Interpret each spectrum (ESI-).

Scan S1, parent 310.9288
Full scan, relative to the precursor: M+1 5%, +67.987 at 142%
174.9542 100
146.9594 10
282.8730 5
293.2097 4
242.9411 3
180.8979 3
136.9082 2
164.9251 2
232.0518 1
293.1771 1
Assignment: Likely inorganic or metal-containing ion. Retention 279 s. CE 25.

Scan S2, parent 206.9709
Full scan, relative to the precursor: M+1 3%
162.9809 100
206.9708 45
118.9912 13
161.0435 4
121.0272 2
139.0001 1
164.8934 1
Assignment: Likely inorganic or metal-containing ion. A better scan would help confirm this. Retention 279 s. CE 25.

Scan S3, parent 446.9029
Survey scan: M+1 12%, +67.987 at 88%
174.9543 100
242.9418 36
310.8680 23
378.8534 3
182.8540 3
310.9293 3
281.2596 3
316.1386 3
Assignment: Likely inorganic or metal-containing ion. Retention 279 s. CE 25.

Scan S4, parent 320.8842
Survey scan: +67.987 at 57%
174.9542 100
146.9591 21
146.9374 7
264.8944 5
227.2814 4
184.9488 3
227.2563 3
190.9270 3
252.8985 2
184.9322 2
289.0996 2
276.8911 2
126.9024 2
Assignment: Likely inorganic or metal-containing ion. Retention 279 s. CE 25.

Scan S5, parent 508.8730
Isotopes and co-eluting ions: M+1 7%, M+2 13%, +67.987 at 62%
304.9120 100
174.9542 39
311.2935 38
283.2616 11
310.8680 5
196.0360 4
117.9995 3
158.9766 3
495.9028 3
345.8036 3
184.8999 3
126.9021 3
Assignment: Likely inorganic or metal-containing ion. Retention 279 s. CE 25.

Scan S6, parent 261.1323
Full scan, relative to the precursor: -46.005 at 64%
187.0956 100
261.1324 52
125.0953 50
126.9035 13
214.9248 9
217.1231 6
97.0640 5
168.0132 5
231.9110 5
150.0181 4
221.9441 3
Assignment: Tentative composition C12H21O6-. A better scan would help confirm this. Retention 279 s. CE 25.
Assigned peaks: m/z 261.1324 C12H21O6- (precursor); m/z 187.0956 C9H15O4- (loss of C3H6O2); m/z 125.0953 C8H13O-

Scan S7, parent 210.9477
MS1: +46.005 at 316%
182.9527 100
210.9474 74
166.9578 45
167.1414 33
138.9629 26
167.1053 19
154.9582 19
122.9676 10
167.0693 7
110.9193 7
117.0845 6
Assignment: Likely inorganic or metal-containing ion. Retention 280 s. CE 25.

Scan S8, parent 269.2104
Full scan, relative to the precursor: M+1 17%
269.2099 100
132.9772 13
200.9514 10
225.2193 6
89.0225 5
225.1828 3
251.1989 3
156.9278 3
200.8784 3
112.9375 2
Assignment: The ion is C16H29O3-. A better scan would help confirm this. Retention 280 s. CE 25.

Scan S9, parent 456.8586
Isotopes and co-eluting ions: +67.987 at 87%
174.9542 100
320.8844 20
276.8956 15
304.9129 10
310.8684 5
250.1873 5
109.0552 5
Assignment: Likely inorganic or metal-containing ion. Retention 281 s. CE 25.

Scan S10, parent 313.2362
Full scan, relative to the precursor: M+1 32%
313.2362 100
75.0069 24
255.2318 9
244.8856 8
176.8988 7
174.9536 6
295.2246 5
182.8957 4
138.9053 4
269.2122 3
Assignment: Tentative composition C18H33O4-. Retention 281 s. CE 25.

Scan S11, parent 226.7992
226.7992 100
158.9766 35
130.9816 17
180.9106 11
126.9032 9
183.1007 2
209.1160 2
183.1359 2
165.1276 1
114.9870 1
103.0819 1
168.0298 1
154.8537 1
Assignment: Likely inorganic or metal-containing ion. The spectrum may be mixed. Retention 281 s. CE 25.

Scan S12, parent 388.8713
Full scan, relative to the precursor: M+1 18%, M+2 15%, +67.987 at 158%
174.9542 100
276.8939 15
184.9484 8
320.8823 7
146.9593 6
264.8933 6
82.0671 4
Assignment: Likely inorganic or metal-containing ion. Retention 281 s. CE 25.

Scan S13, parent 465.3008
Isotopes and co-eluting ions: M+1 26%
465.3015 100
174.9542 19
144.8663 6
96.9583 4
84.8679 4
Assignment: The ion is C27H45O4S-. A better scan would help confirm this. Retention 281 s. CE 25.

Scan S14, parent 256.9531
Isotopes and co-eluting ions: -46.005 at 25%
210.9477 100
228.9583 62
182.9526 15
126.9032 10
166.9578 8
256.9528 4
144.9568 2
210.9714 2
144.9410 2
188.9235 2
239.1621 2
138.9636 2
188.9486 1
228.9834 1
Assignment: Likely inorganic or metal-containing ion. Retention 282 s. CE 25.

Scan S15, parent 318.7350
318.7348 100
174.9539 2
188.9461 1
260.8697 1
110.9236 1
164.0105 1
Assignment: Likely inorganic or metal-containing ion. Retention 282 s. CE 25.

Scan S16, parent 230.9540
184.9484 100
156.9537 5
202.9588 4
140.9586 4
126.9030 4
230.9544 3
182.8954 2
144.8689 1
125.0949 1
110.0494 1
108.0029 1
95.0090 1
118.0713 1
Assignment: Likely inorganic or metal-containing ion. Retention 282 s. CE 25.

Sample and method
Species: Mus musculus
Mass spectrometer: Thermo Q Exactive Plus Orbitrap
Study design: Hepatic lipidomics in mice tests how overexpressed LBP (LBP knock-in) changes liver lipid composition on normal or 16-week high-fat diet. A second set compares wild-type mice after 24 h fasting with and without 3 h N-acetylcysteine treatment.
This injection: material: liver; treatment: high-fat diet; genotype: wild type; method: negative mode, reversed phase C18; time: 16 weeks
Project: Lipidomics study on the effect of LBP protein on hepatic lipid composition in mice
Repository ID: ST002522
